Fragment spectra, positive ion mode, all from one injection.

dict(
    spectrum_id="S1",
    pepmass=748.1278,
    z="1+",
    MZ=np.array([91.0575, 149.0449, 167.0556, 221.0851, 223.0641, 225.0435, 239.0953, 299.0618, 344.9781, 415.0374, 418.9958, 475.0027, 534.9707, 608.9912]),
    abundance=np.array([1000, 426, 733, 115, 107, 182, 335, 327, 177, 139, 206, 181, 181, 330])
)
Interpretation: Reads as siloxane background ion. Confidence 0.95. Retention 11.2 min.

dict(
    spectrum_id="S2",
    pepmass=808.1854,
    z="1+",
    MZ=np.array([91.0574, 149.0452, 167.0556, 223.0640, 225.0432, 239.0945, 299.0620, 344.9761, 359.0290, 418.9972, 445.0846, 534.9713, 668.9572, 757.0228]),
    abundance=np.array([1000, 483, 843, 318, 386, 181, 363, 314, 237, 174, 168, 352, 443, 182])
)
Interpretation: Reads as siloxane background ion. Confidence 0.95. Retention 11.5 min.

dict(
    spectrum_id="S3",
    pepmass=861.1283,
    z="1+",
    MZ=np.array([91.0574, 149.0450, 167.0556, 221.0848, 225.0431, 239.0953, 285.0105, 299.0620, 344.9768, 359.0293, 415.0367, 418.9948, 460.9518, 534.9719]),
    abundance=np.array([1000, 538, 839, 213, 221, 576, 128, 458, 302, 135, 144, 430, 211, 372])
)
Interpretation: Reads as siloxane background ion. Confidence 0.95. Retention 11.6 min.

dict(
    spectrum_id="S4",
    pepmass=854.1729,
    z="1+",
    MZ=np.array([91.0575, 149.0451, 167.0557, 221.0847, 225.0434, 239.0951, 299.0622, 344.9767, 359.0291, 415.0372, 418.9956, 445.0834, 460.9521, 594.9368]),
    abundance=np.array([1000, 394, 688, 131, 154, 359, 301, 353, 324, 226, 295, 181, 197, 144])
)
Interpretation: Reads as siloxane background ion. Confidence 0.95. Retention 11.6 min.

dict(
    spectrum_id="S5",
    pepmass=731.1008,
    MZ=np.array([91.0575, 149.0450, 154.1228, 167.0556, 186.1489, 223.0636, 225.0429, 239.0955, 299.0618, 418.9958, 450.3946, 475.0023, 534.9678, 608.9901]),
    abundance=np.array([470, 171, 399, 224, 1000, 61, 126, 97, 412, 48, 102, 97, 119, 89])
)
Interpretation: Fragments with one fitting formula: 154.1228 C9H16NO+, 149.0450 C5H9O5+. Retention 11.7 min.

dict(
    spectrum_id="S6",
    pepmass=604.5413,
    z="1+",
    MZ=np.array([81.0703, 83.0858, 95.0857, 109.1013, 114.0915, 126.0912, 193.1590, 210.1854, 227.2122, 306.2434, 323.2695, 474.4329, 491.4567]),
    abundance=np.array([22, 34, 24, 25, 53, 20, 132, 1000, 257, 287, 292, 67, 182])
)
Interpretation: Fragments with one fitting formula: 114.0915 C6H12NO+. Tentative formulas, best first: C37H70N3O3+ (score 0.19, explains 82%). Retention 11.9 min.

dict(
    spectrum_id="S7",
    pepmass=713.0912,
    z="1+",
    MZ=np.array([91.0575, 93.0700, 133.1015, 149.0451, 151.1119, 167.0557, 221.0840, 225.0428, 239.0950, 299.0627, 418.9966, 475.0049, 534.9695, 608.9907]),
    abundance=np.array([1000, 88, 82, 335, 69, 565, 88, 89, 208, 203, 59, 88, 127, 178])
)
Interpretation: Reads as siloxane background ion. Confidence 0.95. Retention 12.0 min.

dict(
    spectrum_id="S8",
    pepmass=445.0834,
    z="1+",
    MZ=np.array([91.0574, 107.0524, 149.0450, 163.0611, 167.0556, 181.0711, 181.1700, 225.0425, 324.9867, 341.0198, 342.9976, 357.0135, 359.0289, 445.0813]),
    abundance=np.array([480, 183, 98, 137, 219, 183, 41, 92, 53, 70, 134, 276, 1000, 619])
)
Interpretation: Reads as siloxane background ion. Confidence 0.95. Retention 12.0 min.

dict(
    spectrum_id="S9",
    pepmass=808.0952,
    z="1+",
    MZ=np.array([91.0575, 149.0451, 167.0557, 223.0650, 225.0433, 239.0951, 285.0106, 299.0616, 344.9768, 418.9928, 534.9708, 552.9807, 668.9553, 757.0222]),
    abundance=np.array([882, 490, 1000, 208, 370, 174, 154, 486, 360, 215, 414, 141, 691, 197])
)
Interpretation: Reads as siloxane background ion. Confidence 0.95. Retention 12.0 min.

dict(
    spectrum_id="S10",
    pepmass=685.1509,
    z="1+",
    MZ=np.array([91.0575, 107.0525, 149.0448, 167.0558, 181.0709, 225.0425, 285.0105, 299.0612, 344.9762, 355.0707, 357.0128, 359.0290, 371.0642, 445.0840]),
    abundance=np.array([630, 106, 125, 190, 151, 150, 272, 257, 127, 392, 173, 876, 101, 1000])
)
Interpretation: Reads as siloxane background ion. Confidence 0.95. Retention 12.7 min.

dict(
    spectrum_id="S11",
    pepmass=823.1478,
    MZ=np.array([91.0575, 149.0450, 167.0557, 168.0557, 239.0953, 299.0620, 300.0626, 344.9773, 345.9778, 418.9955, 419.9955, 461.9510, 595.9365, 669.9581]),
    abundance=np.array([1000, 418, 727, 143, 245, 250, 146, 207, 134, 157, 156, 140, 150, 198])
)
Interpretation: Fragments with one fitting formula: 168.0557 C10H6N3+, 149.0450 C5H9O5+. Retention 12.9 min.

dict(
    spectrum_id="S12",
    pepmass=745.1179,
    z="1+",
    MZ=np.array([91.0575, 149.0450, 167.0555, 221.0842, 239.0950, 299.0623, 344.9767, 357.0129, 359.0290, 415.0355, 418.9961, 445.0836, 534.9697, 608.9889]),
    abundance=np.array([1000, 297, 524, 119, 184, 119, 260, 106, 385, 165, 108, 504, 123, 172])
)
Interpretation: Fragments with one fitting formula: 149.0450 C5H9O5+. Retention 13.0 min.

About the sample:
Source given for the study: environmental samples
Acquired on: Q Exactive
Study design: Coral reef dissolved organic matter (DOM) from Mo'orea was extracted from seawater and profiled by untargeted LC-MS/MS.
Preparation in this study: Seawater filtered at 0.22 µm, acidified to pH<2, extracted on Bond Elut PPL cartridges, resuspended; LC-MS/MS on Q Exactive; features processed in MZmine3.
Material: seawater DOM (PPL extract)
Method: Q Exactive LC-MS/MS, PPL extract
Setting: coral reef, Mo'orea
Study: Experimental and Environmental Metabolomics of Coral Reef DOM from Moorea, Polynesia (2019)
